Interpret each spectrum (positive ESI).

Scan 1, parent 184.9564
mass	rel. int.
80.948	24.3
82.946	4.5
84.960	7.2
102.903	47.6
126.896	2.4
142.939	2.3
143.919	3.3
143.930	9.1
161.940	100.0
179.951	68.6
Reads as inorganic or metal-containing ion. Retention time: 37 s.

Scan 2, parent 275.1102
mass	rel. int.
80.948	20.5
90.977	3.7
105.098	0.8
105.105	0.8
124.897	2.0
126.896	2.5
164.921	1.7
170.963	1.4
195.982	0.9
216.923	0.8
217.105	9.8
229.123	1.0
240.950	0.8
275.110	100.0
Reads as inorganic or metal-containing ion. Retention time: 51 s.

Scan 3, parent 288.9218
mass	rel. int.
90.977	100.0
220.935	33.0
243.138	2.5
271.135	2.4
Reads as inorganic or metal-containing ion. This scan alone may not settle the call. Retention time: 206 s.

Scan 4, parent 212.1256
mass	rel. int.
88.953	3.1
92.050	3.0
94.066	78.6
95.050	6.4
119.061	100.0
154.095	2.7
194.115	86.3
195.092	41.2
Losses from the precursor: H2O to 194.115. Retention time: 244 s.

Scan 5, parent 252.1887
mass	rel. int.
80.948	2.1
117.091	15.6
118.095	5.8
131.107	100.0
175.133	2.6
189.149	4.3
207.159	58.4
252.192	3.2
Tentative composition C12H27O5+. The selected precursor is its M+1 isotope peak. Retention time: 274 s.

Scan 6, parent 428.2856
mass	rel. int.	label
85.065	17.5	C5H9O+
87.045	53.9	C4H7O2+
89.060	100.0	C4H9O2+
117.091	5.0	C6H13O2+
129.091	25.2	C7H13O2+
131.070	4.2	C6H11O3+
132.109	3.5
133.086	44.2	C6H13O3+
141.091	6.4	C8H13O2+
173.118	8.9	C9H17O3+
177.112	8.8	C8H17O4+
258.013	5.0
311.900	3.7
349.382	3.5
Tentatively C=CCOCCOCCOCCOCCOCCOCCOCCOCCO (C19H38O9, [M+NH4]+). Retention time: 310 s.
Ranked candidates for C19H38O9 [M+NH4]+: C=CCOCCOCCOCCOCCOCCOCCOCCOCCO: 0.62; C=C(C)OCCOCCOCCOCCOCCOCCOCCOCCO: 0.05; none of these: 0.33

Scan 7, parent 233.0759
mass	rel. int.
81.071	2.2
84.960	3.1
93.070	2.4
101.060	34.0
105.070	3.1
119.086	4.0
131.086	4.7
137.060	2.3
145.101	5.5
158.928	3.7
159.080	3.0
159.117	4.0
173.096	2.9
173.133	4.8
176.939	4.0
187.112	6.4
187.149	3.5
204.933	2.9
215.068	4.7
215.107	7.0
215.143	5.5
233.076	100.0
By mass alone: 131.086 C10H11+, 119.086 C9H11+, 105.070 C8H9+, 101.060 C5H9O2+, 93.070 C7H9+, 81.071 C6H9+. Retention time: 310 s.

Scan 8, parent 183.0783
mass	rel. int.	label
81.071	2.0
93.070	3.7
95.050	2.2
95.086	3.5
98.985	100.0	H4O4P+ loss of C6H12
113.964	12.2
121.065	3.5
123.081	9.0
127.016	29.9	C2H8O4P+ loss of C4H8
131.974	2.6
137.096	2.5
141.959	2.1
155.047	8.6	C4H12O4P+ loss of C2H4
Likely Triethyl phosphate, CCOP(=O)(OCC)OCC (C6H15O4P, [M+H]+). Class: Organic phosphoric acids and derivatives. This scan alone may not settle the call. Retention time: 318 s.
Ranked candidates for C6H15O4P [M+H]+: Triethyl phosphate, CCOP(=O)(OCC)OCC: 0.89; none of these: 0.11

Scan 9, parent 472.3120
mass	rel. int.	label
85.066	21.4	C5H9O+
87.045	52.1	C4H7O2+
88.114	4.4
89.060	100.0	C4H9O2+
117.092	5.9	C6H13O2+
128.991	4.2
129.091	15.5	C7H13O2+
133.086	46.3	C6H13O3+
141.092	5.6	C8H13O2+
173.118	12.1	C9H17O3+
313.045	6.2
313.080	6.2
455.278	6.4
463.082	4.5
Tentatively C=CCOCCOCCOCCOCCOCCOCCOCCOCCOCCO (C21H42O10, [M+NH4]+). Class: Organooxygen compounds. Retention time: 322 s.
Ranked candidates for C21H42O10 [M+NH4]+: C=CCOCCOCCOCCOCCOCCOCCOCCOCCOCCO: 0.61; none of these: 0.39

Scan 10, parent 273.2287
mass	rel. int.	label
81.070	3.3
98.061	8.7	C5H8NO+ loss of C8H21N3O
99.044	4.5	C5H7O2+ loss of C8H22N4
105.071	3.3
111.117	8.4	C8H15+ loss of C5H14N4O2
114.067	80.4	C4H8N3O+ loss of C9H21NO
121.102	3.7
125.097	4.8	C8H13O+ loss of C5H16N4O
128.144	43.4	C8H18N+ loss of C5H11N3O2
147.117	3.6
160.170	6.8	C9H22NO+ loss of C4H7N3O
171.117	4.1
182.154	100.0	C11H20NO+ loss of C2H9N3O
213.129	3.6
214.180	42.6	C12H24NO2+ loss of CH5N3
219.139	3.6
223.096	3.7
224.176	23.8	C12H22N3O+ loss of CH7NO
227.144	5.4
237.160	11.7
256.201	3.4
273.228	60.0	precursor
Ion C13H29N4O2+, likely [M+H]+ of C13H28N4O2; structure open. Retention time: 334 s.

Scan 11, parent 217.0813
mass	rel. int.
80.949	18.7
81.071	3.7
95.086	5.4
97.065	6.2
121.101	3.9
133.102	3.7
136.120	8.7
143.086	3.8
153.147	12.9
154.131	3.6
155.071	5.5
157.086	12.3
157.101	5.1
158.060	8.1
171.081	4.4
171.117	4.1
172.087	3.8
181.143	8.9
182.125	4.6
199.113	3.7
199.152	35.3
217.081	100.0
By mass alone: 143.086 C11H11+. Retention time: 338 s.

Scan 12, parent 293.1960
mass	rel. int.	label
101.060	100.0	C5H9O2+ loss of C9H20O4
275.163	2.9
Ion C14H29O6+, likely [M+H]+ of C14H28O6; structure open. Retention time: 359 s.

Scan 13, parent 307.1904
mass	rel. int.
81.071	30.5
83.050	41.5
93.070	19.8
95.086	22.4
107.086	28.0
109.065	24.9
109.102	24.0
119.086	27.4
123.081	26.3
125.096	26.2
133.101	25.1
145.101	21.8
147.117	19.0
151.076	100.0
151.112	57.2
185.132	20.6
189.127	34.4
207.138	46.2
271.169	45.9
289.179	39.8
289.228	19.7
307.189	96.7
Losses from the precursor: 2 H2O to 271.169. By mass alone: 151.112 C10H15O+, 147.117 C11H15+, 145.101 C11H13+, 133.101 C10H13+, 125.096 C8H13O+, 123.081 C8H11O+, 119.086 C9H11+, 109.102 C8H13+, 109.065 C7H9O+, 107.086 C8H11+, 95.086 C7H11+, 93.070 C7H9+, 83.050 C5H7O+, 81.071 C6H9+. Retention time: 397 s.

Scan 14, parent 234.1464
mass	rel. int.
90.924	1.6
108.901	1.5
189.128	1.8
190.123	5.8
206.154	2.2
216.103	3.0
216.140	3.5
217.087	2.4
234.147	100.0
The ion is C12H21NNaO2+. Another ion of the same compound would help confirm this. Retention time: 402 s.

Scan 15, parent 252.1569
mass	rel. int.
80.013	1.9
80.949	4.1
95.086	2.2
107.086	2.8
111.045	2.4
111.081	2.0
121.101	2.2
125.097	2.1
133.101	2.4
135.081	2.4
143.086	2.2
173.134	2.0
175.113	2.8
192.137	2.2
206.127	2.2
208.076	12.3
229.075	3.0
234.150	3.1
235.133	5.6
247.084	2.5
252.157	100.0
The ion is C12H23NNaO3+. Another ion of the same compound would help confirm this. Retention time: 406 s.

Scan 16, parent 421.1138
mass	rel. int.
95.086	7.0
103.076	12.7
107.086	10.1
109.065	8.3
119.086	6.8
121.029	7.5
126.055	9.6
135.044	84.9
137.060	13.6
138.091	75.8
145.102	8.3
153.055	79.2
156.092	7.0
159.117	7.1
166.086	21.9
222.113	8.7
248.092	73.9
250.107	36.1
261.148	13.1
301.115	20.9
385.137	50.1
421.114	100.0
By mass alone: 159.117 C12H15+, 145.102 C11H13+, 138.091 C8H12NO+, 126.055 C6H8NO2+, 119.086 C9H11+, 109.065 C7H9O+, 107.086 C8H11+, 103.076 C5H11O2+, 95.086 C7H11+. Retention time: 417 s.

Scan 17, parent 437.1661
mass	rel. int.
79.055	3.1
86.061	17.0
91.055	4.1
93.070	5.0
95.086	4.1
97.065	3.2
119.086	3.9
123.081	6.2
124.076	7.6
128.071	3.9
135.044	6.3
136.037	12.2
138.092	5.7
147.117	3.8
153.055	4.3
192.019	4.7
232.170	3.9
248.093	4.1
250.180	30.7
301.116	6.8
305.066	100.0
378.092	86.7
By mass alone: 138.092 C8H12NO+, 124.076 C7H10NO+, 123.081 C8H11O+, 86.061 C4H8NO+. Retention time: 418 s.

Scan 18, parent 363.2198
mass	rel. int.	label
79.055	50.8	C6H7+
81.070	51.2	C6H9+
83.086	38.4	C6H11+
91.055	32.2	C7H7+
93.070	51.6	C7H9+
95.050	31.5	C6H7O+
95.086	48.6	C7H11+
97.011	31.2	C5H5S+
107.086	48.2	C8H11+
109.102	43.4	C8H13+
111.027	44.9	C6H7S+
119.086	43.3	C9H11+
135.081	31.5	C9H11O+
135.117	30.2	C10H15+
157.101	52.9	C12H13+
163.112	40.5	C11H15O+
167.089	39.7	C10H15S+ loss of C8H20O5
309.189	61.9	C18H29O2S+ loss of 3 H2O
327.197	90.2
345.173	39.6
345.210	100.0	C18H33O4S+ loss of H2O
363.221	92.3	precursor
Tentative composition C18H35O5S+. This spectrum alone may not be enough to confirm it. Retention time: 422 s.

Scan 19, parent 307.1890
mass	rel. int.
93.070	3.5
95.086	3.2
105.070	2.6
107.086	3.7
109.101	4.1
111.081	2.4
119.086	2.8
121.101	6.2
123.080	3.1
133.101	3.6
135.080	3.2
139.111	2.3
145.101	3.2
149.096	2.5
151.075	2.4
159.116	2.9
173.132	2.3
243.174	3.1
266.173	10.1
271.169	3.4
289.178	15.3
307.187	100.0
Losses from the precursor: 2 H2O to 271.169, CH2O2 + H2O to 243.174. By mass alone: 123.080 C8H11O+, 121.101 C9H13+, 119.086 C9H11+, 111.081 C7H11O+, 109.101 C8H13+, 107.086 C8H11+, 105.070 C8H9+, 95.086 C7H11+, 93.070 C7H9+. Retention time: 445 s.

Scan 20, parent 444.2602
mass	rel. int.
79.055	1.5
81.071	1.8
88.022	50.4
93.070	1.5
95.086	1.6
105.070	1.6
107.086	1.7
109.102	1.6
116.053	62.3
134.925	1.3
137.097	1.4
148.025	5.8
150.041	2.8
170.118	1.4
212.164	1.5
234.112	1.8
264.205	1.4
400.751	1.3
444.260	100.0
Ranked ion formulas (unconfirmed): C23H42NO3S2+ (74% of fragment height). The first would be C23H41NO3S2 as [M+H]+. Assuming C23H42NO3S2+: fragment formulas: 150.041 C5H12NS2+, 148.025 C5H10NS2+, 116.053 C5H10NS+, 88.022 C3H6NS+. Retention time: 492 s.

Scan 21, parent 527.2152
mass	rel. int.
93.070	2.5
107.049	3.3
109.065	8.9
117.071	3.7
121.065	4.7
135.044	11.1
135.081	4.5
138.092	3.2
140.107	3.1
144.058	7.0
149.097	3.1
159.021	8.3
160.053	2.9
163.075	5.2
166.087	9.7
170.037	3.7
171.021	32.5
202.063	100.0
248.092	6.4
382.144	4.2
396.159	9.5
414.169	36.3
By mass alone: 109.065 C7H9O+. Ranked ion formulas (unconfirmed): C29H32N2NaO6+ (93% of fragment height). Retention time: 498 s.

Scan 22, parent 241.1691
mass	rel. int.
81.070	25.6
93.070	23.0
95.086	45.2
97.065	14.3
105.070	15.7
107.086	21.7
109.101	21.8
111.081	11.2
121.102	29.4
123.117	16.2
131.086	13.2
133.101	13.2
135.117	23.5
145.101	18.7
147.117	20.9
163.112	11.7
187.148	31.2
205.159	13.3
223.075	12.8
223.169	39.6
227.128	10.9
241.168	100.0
By mass alone: 147.117 C11H15+, 145.101 C11H13+, 135.117 C10H15+, 131.086 C10H11+, 123.117 C9H15+, 121.102 C9H13+, 109.101 C8H13+, 107.086 C8H11+, 105.070 C8H9+, 95.086 C7H11+, 93.070 C7H9+, 81.070 C6H9+. Retention time: 510 s.

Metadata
Source given for the study: environmental samples
Acquired on: Q Exactive
Preparation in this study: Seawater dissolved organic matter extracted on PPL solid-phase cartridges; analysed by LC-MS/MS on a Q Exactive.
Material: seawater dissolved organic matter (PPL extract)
Extract: PPL solid phase extraction
Setting: coastal survey (MBHUI)
Data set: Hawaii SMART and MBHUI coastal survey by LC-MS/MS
